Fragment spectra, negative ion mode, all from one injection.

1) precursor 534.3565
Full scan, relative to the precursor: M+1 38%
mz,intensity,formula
107.047,116,
152.987,145,
174.012,76,
228.107,116,
288.867,76,
305.004,108,
311.046,122,
317.010,100,
337.311,999,C22H41O2-
338.315,124,
340.982,94,
424.096,62,
528.584,85,
ID: Tentatively the lipid LPE 22:1 (C27H54NO7P, [M-H]-). (p = 0.58). tR 7.7 min. Energy setting: 40.

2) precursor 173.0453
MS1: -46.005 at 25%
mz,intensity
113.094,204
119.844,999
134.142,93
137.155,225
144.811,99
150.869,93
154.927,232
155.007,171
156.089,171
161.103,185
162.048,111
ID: Ion formula probably C7H9O5-. Much of the strong signal is not assigned to this ion. tR 7.6 min. Energy setting: 40.

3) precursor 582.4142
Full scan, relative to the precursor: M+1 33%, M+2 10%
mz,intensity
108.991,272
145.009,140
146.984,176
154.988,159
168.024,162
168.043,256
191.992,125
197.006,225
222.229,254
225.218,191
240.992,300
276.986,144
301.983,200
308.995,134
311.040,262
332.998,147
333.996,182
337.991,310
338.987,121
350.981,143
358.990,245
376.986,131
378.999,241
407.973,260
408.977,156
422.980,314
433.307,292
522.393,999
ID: Ion formula probably C29H61NO8P-. Much of the strong signal is not assigned to this ion. tR 8.4 min. Energy setting: 40.

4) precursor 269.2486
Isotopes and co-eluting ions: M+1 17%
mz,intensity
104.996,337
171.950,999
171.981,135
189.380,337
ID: The ion is C17H33O2-. Much of the strong signal is not assigned to this ion. tR 8.2 min. Energy setting: 40.

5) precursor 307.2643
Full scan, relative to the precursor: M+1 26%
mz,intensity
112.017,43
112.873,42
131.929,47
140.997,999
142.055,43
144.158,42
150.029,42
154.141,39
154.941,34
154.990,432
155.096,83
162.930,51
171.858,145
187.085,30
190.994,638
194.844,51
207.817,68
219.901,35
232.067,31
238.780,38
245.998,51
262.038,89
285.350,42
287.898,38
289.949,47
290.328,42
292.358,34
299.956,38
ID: Ion formula probably C20H35O2-. Much of the strong signal is not assigned to this ion. tR 7.7 min. Energy setting: 40.

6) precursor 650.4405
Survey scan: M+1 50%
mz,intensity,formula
168.043,77,C4H11NO4P-
207.007,104,C6H8O6P-
224.069,181,C7H15NO5P-
242.078,169,C11H14O6-•
242.988,108,
266.023,138,
288.017,85,
288.871,110,
308.994,90,
311.035,44,
313.237,53,C18H33O4-
334.999,75,
352.074,78,
354.016,55,
365.342,999,C24H45O2-
365.449,44,
366.339,62,
368.980,131,
375.985,39,
380.991,64,
404.986,43,
405.985,97,
409.978,39,
448.981,65,
451.342,96,C27H47O5-
467.092,87,
490.998,62,
604.511,78,
ID: Probably LPC 24:1, C32H64NO7P, as [M+HCOO]-. (p = 0.75). tR 9.2 min. Energy setting: 40.

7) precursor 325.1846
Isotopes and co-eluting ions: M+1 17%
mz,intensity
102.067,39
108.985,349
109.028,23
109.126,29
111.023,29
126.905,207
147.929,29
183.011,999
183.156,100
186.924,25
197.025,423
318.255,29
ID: Tentatively Dodecylbenzenesulfonic acid, CCCCCCCCCCCCc1ccc(S(=O)(=O)O)cc1 or a related isomer (C18H30O3S, [M-H]-). Much of the strong signal is not assigned to this ion. tR 8.9 min. Energy setting: 40.

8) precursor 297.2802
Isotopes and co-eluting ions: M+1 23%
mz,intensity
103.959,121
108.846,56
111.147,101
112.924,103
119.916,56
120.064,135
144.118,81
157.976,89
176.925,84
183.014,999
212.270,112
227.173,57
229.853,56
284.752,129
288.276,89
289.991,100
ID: Ion formula probably C19H37O2-. Much of the strong signal is not assigned to this ion. tR 9.5 min. Energy setting: 40.

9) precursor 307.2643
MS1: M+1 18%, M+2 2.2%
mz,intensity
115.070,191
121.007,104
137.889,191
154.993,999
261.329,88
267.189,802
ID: Ion formula probably C20H35O2-. Much of the strong signal is not assigned to this ion. tR 8.2 min. Energy setting: 40.

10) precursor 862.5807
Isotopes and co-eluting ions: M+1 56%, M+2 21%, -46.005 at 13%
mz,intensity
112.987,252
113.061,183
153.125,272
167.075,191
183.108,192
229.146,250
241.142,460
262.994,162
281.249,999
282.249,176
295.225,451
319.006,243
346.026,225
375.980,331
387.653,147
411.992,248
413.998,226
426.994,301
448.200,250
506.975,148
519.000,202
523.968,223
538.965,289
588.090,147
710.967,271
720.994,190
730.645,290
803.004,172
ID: Ion formula probably C45H85NO12P-. tR 9.5 min. Energy setting: 40.

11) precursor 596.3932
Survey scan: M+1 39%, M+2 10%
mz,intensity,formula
121.065,47,C8H9O-
134.986,136,C3H4O4P-
152.992,86,
171.007,143,
181.081,77,
224.069,40,C7H15NO5P-
228.990,131,C8H6O6P-
248.990,68,
267.002,106,
272.014,122,
273.009,38,
276.986,78,
290.986,69,
297.001,143,
311.294,999,C20H39O2-
312.294,122,
318.008,43,
331.034,38,
336.994,45,
365.977,96,
368.992,68,
371.014,102,
393.013,38,
396.037,74,
412.994,60,
418.224,66,
485.401,49,
534.493,44,
ID: Probably LPC 20:0, C28H58NO7P, as [M+HCOO]-. A better scan would help confirm this. (p = 0.78). tR 7.6 min. Energy setting: 40.

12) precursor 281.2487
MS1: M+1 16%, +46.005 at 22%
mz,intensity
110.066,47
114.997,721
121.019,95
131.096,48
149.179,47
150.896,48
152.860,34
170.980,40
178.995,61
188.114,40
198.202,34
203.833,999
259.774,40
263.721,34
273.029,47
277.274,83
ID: The ion is C18H33O2-. Much of the strong signal is not assigned to this ion. tR 8.0 min. Energy setting: 40.

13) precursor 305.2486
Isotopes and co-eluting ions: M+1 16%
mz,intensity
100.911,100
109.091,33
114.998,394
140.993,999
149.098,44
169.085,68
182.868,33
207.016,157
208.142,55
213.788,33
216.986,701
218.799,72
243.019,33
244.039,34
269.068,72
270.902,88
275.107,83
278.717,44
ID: Ion formula probably C20H33O2-. Much of the strong signal is not assigned to this ion. tR 7.5 min. Energy setting: 40.

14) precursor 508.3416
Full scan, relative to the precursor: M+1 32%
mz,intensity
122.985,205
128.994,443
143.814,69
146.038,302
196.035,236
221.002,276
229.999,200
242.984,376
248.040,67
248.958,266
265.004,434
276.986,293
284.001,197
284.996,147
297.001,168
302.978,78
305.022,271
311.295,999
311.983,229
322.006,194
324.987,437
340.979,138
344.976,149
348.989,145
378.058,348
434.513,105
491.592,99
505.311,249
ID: Ion formula probably C25H51NO7P-. Much of the strong signal is not assigned to this ion. tR 7.8 min. Energy setting: 40.

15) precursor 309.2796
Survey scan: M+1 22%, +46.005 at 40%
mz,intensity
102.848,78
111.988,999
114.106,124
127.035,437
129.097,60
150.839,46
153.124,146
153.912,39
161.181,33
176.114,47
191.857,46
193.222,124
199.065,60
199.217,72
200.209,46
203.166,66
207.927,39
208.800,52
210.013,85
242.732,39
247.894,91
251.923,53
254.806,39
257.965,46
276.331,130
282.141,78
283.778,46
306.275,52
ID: Ion formula probably C20H37O2-. Much of the strong signal is not assigned to this ion. tR 8.9 min. Energy setting: 40.

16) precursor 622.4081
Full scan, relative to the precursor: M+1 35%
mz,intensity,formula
152.995,178,C3H6O5P-
226.022,68,
241.031,55,
255.193,103,
279.001,104,
288.985,68,
296.995,60,
299.001,115,
302.999,68,
305.997,93,
307.997,71,
312.992,76,
317.002,59,
319.027,47,
320.995,101,
337.311,999,C22H41O2-
338.308,103,
342.981,90,
354.983,68,
359.992,46,
360.989,128,
363.020,109,
374.008,73,
392.976,52,
418.980,80,
458.996,83,
534.461,63,
561.420,60,
ID: Tentatively the lipid LPC 22:1 (C30H60NO7P, [M+HCOO]-). (p = 0.58). tR 8.0 min. Energy setting: 40.

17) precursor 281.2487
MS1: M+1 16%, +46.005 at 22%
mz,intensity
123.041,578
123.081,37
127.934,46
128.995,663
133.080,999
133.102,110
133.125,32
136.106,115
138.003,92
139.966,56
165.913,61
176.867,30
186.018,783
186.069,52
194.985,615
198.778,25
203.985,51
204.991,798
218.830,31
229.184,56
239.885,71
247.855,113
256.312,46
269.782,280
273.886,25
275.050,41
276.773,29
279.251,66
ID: Ion formula probably C18H33O2-. Much of the strong signal is not assigned to this ion. tR 8.0 min. Energy setting: 20.

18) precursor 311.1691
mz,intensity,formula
104.075,21,
155.986,139,
183.011,999,C8H7O3S-
183.065,21,
184.021,216,
211.007,212,
227.965,63,
299.836,22,
301.180,22,
ID: Ion C17H27O3S-, likely [M-H]- of C17H28O3S; structure open. (p = 0.85) The spectrum may be mixed. tR 8.9 min. Energy setting: 40.
Ranked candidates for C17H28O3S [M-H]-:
  44% 4-undecylbenzenesulfonic acid, CCCCCCCCCCCc1ccc(S(=O)(=O)O)cc1
  4% C11-LAS, CCCCCCC(CCCC)c1ccc(S(=O)(=O)O)cc1
  52% not listed

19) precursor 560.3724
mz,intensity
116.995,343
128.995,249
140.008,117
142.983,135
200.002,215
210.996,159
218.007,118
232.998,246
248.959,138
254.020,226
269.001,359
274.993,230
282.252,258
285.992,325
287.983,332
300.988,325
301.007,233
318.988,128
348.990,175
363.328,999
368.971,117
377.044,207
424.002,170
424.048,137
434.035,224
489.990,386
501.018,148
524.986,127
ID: Ion formula probably C29H55NO7P-. The spectrum may be mixed. tR 8.0 min. Energy setting: 40.

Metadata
Mass spectrometer: Agilent 6560 Ion Mobility
Run type: pooled QC
Method: negative mode, DDA, reversed phase lipidomics
Run details: chromatography: Reversed phase; Thermo Hypersil GOLD aQ (100 x 2.1mm,1.9um); material: Kidney
Title: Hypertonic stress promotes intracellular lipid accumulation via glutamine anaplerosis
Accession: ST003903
